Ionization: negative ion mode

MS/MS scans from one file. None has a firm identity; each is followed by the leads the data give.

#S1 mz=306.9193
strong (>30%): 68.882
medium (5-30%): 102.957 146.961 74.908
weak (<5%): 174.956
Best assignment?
Likely inorganic or metal-containing ion.

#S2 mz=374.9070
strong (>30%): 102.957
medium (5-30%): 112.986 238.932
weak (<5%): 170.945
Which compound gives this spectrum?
Likely salt cluster ion: C5H5O10ClNa5-.

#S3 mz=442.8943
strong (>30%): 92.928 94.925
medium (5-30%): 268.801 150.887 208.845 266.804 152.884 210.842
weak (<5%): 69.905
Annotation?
Likely inorganic or metal-containing ion.

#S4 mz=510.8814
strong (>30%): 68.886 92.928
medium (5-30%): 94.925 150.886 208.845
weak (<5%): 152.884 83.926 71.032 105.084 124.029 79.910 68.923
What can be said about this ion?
Likely inorganic or metal-containing ion.
